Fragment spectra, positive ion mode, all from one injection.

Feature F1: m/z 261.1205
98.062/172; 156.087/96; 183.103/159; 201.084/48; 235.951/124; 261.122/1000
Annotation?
Tentative composition C14H17N2O3+. This scan alone may not settle the call. It comes off at 1.1 min.

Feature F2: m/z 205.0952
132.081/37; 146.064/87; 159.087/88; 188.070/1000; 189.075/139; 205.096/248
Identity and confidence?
Ion C11H13N2O2+, likely [M+H]+ of C11H12N2O2; structure open. Confidence 0.82. It comes off at 1.2 min.
Structure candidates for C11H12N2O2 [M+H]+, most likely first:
2-(1H-indol-3-ylmethylamino)acetic acid, O=C(O)CNCc1c[nH]c2ccccc12 0.13
Tryptophan, NC(Cc1c[nH]c2ccccc12)C(=O)O 0.05
other 0.82
Peak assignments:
188.070 = C11H10NO2+
205.096 = C11H13N2O2+ precursor

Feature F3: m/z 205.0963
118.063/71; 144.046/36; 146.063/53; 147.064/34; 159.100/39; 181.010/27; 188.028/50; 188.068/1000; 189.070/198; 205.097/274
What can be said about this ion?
Ion C11H13N2O2+, likely [M+H]+ of C11H12N2O2; structure open. This scan alone may not settle the call. Confidence 0.77. It comes off at 1.2 min.
Structure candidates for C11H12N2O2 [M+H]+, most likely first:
2-(1H-indol-3-ylmethylamino)acetic acid, O=C(O)CNCc1c[nH]c2ccccc12 0.11
Tryptophan, NC(Cc1c[nH]c2ccccc12)C(=O)O 0.04
other 0.85
Peak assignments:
118.063 = C8H8N+
188.068 = C11H10NO2+
205.097 = C11H13N2O2+ precursor

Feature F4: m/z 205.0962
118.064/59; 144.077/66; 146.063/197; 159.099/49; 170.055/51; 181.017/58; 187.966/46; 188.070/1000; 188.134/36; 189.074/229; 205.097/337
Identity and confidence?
[M+H]+ of C11H12N2O2, probably Tryptophan, NC(Cc1c[nH]c2ccccc12)C(=O)O. Likely class: Indoles and derivatives. This scan alone may not settle the call. Confidence 0.72. It comes off at 1.2 min.
Structure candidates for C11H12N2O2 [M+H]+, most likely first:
Tryptophan, NC(Cc1c[nH]c2ccccc12)C(=O)O 0.72
other 0.28
Peak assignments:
118.064 = C8H8N+ (*c1c[nH]c2ccccc12)
188.070 = C11H10NO2+
205.097 = C11H13N2O2+ precursor

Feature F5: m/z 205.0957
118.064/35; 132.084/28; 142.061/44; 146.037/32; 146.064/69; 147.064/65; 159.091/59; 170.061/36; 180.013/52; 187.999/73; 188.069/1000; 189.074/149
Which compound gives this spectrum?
[M+H]+ of C11H12N2O2, probably Tryptophan, NC(Cc1c[nH]c2ccccc12)C(=O)O. Confidence 0.82. It comes off at 1.2 min.
Structure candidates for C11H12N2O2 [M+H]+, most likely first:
Tryptophan, NC(Cc1c[nH]c2ccccc12)C(=O)O 0.82
other 0.18
Peak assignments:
159.091 = C10H11N2+ tryptophan immonium
188.069 = C11H10NO2+

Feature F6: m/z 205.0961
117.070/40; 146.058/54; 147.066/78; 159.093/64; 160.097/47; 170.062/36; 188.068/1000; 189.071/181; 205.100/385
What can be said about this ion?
[M+H]+ of C11H12N2O2, probably Tryptophan, NC(Cc1c[nH]c2ccccc12)C(=O)O. Likely class: Indoles and derivatives. Confidence 0.77. It comes off at 1.2 min.
Structure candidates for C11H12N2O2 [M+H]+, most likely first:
Tryptophan, NC(Cc1c[nH]c2ccccc12)C(=O)O 0.77
other 0.23
Peak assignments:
117.070 = C9H9+
146.058 = C9H8NO+
188.068 = C11H10NO2+

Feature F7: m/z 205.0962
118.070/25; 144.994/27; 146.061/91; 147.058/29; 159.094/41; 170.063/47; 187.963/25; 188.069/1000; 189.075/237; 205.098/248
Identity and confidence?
[M+H]+ of C11H12N2O2, probably Tryptophan, NC(Cc1c[nH]c2ccccc12)C(=O)O. Likely class: Indoles and derivatives. This scan alone may not settle the call. Confidence 0.79. It comes off at 1.2 min.
Structure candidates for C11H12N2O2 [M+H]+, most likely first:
Tryptophan, NC(Cc1c[nH]c2ccccc12)C(=O)O 0.79
other 0.21
Peak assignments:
146.061 = C9H8NO+
188.069 = C11H10NO2+
205.098 = C11H13N2O2+ precursor

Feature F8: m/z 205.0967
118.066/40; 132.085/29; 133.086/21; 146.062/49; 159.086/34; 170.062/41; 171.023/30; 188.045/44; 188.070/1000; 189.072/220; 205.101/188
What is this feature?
[M+H]+ of C11H12N2O2, probably Tryptophan, NC(Cc1c[nH]c2ccccc12)C(=O)O. Likely class: Indoles and derivatives. This scan alone may not settle the call. Confidence 0.72. It comes off at 1.2 min.
Structure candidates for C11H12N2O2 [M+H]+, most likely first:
Tryptophan, NC(Cc1c[nH]c2ccccc12)C(=O)O 0.72
other 0.28
Peak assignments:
188.070 = C11H10NO2+

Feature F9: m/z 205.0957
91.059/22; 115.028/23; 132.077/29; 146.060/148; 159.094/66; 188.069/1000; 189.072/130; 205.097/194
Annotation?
[M+H]+ of C11H12N2O2, probably Tryptophan, NC(Cc1c[nH]c2ccccc12)C(=O)O. Confidence 0.82. It comes off at 1.3 min.
Structure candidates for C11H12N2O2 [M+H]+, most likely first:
Tryptophan, NC(Cc1c[nH]c2ccccc12)C(=O)O 0.82
other 0.18
Peak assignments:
146.060 = C9H8NO+
188.069 = C11H10NO2+
205.097 = C11H13N2O2+ precursor

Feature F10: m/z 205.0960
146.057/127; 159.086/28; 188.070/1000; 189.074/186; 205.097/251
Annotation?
[M+H]+ of C11H12N2O2, probably Tryptophan, NC(Cc1c[nH]c2ccccc12)C(=O)O. This scan alone may not settle the call. Confidence 0.72. It comes off at 1.4 min.
Structure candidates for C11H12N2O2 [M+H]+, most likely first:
Tryptophan, NC(Cc1c[nH]c2ccccc12)C(=O)O 0.72
other 0.28
Peak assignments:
188.070 = C11H10NO2+
205.097 = C11H13N2O2+ precursor

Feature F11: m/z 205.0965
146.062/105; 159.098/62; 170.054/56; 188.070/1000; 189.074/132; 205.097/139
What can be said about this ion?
Tentatively Tryptophan, NC(Cc1c[nH]c2ccccc12)C(=O)O or a related isomer (C11H12N2O2, [M+H]+). This scan alone may not settle the call. Confidence 0.69. It comes off at 1.4 min.
Structure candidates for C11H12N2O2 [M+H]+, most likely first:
Tryptophan, NC(Cc1c[nH]c2ccccc12)C(=O)O 0.41
other 0.59
Peak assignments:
188.070 = C11H10NO2+
205.097 = C11H13N2O2+ precursor

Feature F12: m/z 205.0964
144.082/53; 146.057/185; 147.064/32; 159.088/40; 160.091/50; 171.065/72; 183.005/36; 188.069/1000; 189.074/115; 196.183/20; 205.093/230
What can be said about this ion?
[M+H]+ of C11H12N2O2, probably Tryptophan, NC(Cc1c[nH]c2ccccc12)C(=O)O. Likely class: Indoles and derivatives. This scan alone may not settle the call. Confidence 0.72. It comes off at 1.4 min.
Structure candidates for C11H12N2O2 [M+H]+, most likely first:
Tryptophan, NC(Cc1c[nH]c2ccccc12)C(=O)O 0.72
other 0.28
Peak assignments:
188.069 = C11H10NO2+

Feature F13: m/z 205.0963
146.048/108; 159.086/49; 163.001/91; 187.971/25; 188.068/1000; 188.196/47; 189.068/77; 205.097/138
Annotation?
[M+H]+ of C11H12N2O2, probably Tryptophan, NC(Cc1c[nH]c2ccccc12)C(=O)O. Likely class: Indoles and derivatives. Confidence 0.76. It comes off at 1.5 min.
Structure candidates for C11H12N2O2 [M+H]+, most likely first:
Tryptophan, NC(Cc1c[nH]c2ccccc12)C(=O)O 0.76
other 0.24
Peak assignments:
188.068 = C11H10NO2+
205.097 = C11H13N2O2+ precursor

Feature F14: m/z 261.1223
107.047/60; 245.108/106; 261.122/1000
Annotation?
Ion formula C14H17N2O3+; adduct and structure open. This scan alone may not settle the call. It comes off at 1.5 min.

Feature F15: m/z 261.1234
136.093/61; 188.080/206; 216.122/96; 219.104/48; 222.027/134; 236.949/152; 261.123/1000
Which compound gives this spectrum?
Ion formula C14H17N2O3+; adduct and structure open. This scan alone may not settle the call. It comes off at 1.6 min.

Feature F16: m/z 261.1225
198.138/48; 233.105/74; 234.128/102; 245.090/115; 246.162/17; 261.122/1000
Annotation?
Tentatively cyclo(tyrosyl-prolyl), O=C1NC(Cc2ccc(O)cc2)C(=O)N2CCCC12 or a related isomer (C14H16N2O3, [M+H]+). This scan alone may not settle the call. Confidence 0.56. It comes off at 1.7 min.
Structure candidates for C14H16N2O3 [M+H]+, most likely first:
cyclo(tyrosyl-prolyl), O=C1NC(Cc2ccc(O)cc2)C(=O)N2CCCC12 0.56
O=C1NC(C2CC2)C(=O)NC1Cc1ccc(O)cc1 0.03
other 0.41
Peak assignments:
245.090 = C13H13N2O3+
261.122 = C14H17N2O3+ precursor

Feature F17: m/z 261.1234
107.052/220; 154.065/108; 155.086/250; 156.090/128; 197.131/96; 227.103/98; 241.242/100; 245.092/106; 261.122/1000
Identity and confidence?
Tentative composition C14H17N2O3+. Confidence 0.66. It comes off at 1.7 min.
Structure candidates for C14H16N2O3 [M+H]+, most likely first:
cyclo(tyrosyl-prolyl), O=C1NC(Cc2ccc(O)cc2)C(=O)N2CCCC12 0.46
other 0.54
Peak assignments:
154.065 = C11H8N+
155.086 = C12H11+
245.092 = C13H13N2O3+
261.122 = C14H17N2O3+ precursor

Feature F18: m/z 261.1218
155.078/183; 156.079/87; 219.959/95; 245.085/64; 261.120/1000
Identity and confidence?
Tentative composition C14H17N2O3+. It comes off at 1.7 min.

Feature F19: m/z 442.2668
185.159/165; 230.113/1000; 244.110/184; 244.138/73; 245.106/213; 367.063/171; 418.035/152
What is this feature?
Ion C20H36N5O6+, likely [M+H]+ of C20H35N5O6; structure open. This scan alone may not settle the call. Confidence 0.75. It comes off at 1.8 min.
Structure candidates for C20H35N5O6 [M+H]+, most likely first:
CCC(C)C(N)C(=O)NC(C(=O)N1CCCC1C(=O)NC(CC(N)=O)C(=O)O)C(C)C (in silico) 0.08
CC(C)CC(N)C(=O)NC(C(=O)N1CCCC1C(=O)NC(CC(N)=O)C(=O)O)C(C)C (in silico) 0.04
other 0.88
Peak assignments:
230.113 = C9H16N3O4+
244.138 = C9H18N5O3+

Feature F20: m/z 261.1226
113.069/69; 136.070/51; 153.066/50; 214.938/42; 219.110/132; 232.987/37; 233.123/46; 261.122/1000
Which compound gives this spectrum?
Tentative composition C14H17N2O3+. Confidence 0.51. It comes off at 1.8 min.
Structure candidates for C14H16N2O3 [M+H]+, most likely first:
N-[4-(3-ethyl-2,5-dioxopyrrolidin-3-yl)phenyl]acetamide, CCC1(c2ccc(NC(C)=O)cc2)CC(=O)NC1=O 0.14
COc1ccc2c(c1)N(C(C)=O)CN1C(=O)CCC21 0.03
other 0.83
Peak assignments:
113.069 = C5H9N2O+
153.066 = C7H9N2O2+
219.110 = C12H15N2O2+
261.122 = C14H17N2O3+ precursor

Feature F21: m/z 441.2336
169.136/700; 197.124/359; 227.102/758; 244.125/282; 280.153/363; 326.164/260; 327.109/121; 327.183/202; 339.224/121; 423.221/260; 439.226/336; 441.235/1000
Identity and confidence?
Ion C20H33N4O7+, likely [M+H]+ of C20H32N4O7; structure open. This scan alone may not settle the call. Confidence 0.87. It comes off at 1.8 min.
Peak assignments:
197.124 = C5H17N4O4+
227.102 = C10H15N2O4+
280.153 = C15H22NO4+
423.221 = C20H31N4O6+
441.235 = C20H33N4O7+ precursor

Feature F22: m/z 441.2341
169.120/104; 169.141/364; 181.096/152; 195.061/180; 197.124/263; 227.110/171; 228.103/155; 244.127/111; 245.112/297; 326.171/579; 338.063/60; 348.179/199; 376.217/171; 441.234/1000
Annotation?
Ion C20H33N4O7+, likely [M+H]+ of C20H32N4O7; structure open. This scan alone may not settle the call. Confidence 0.87. It comes off at 1.8 min.
Peak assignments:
181.096 = C9H13N2O2+
195.061 = C5H11N2O6+
197.124 = C5H17N4O4+
228.103 = C14H14NO2+
244.127 = C10H18N3O4+
245.112 = C10H17N2O5+
326.171 = C15H24N3O5+
348.179 = C19H26NO5+
441.234 = C20H33N4O7+ precursor

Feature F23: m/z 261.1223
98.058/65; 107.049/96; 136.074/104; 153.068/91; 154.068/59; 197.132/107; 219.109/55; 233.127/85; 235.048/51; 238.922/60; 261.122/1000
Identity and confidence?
Ion formula C14H17N2O3+; adduct and structure open. Likely class: Carboxylic acids and derivatives. Confidence 1.00. It comes off at 1.8 min.
Peak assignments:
98.058 = C5H8NO+
107.049 = C7H7O+
136.074 = C8H10NO+
153.068 = C12H9+
233.127 = C13H17N2O2+
261.122 = C14H17N2O3+ precursor

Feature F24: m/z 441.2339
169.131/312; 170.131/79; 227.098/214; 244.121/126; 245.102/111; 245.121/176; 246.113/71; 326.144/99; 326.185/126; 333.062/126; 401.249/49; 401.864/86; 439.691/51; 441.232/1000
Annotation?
Ion C20H33N4O7+, likely [M+H]+ of C20H32N4O7; structure open. This scan alone may not settle the call. Confidence 0.86. It comes off at 1.8 min.
Peak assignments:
169.131 = C9H17N2O+
227.098 = C5H15N4O6+
245.102 = C11H17O6+
245.121 = C9H17N4O4+
246.113 = C14H16NO3+
326.185 = C19H24N3O2+
441.232 = C20H33N4O7+ precursor

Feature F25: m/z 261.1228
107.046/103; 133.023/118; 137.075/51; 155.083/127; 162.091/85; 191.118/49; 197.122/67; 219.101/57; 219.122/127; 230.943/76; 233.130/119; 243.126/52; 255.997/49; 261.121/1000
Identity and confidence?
Tentatively cyclo(tyrosyl-prolyl), O=C1NC(Cc2ccc(O)cc2)C(=O)N2CCCC12 or a related isomer (C14H16N2O3, [M+H]+). This scan alone may not settle the call. Confidence 0.56. It comes off at 1.9 min.
Structure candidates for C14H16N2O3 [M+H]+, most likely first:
cyclo(tyrosyl-prolyl), O=C1NC(Cc2ccc(O)cc2)C(=O)N2CCCC12 0.56
other 0.44
Peak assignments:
107.046 = C2H7N2O3+
155.083 = C12H11+
162.091 = C10H12NO+
191.118 = C11H15N2O+
219.101 = C13H15O3+
261.121 = C14H17N2O3+ precursor

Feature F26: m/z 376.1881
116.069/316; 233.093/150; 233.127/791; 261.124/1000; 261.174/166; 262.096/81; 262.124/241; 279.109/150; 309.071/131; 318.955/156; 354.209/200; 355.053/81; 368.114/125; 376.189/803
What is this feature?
Tentatively Pro-Tyr-Pro, O=C(NC(Cc1ccc(O)cc1)C(=O)N1CCCC1C(=O)O)C1CCCN1 or a related isomer (C19H25N3O5, [M+H]+). This scan alone may not settle the call. Confidence 0.69. It comes off at 1.9 min.
Structure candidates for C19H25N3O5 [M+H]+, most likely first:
Pro-Tyr-Pro, O=C(NC(Cc1ccc(O)cc1)C(=O)N1CCCC1C(=O)O)C1CCCN1 0.69
other 0.31
Peak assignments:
116.069 = C5H10NO2+
233.127 = C13H17N2O2+
261.124 = C14H17N2O3+
262.096 = C16H12N3O+
262.124 = C18H16NO+
376.189 = C19H26N3O5+ precursor

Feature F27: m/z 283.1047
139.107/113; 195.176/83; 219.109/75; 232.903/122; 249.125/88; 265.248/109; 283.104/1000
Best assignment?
Ion formula C14H16N2NaO3+; adduct and structure open. Another ion of the same compound would help confirm this. It comes off at 2.0 min.

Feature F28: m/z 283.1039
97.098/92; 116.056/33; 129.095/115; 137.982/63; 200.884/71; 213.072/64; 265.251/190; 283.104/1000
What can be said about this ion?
Ion formula C14H16N2NaO3+; adduct and structure open. Another ion of the same compound would help confirm this. It comes off at 2.0 min.

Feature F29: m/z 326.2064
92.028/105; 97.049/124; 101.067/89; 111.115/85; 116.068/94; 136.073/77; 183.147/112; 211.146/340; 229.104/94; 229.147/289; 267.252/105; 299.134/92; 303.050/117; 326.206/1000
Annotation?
Tentative composition C16H28N3O4+. This scan alone may not settle the call. It comes off at 2.1 min.

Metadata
Organism: Staphylococcus aureus
MS platform: maXis
Study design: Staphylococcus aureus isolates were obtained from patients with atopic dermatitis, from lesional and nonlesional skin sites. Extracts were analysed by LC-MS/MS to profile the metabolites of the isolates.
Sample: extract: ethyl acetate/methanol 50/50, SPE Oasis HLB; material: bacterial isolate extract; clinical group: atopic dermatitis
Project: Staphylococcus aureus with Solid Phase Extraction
Keywords: metabolomics, LC-MS
MassIVE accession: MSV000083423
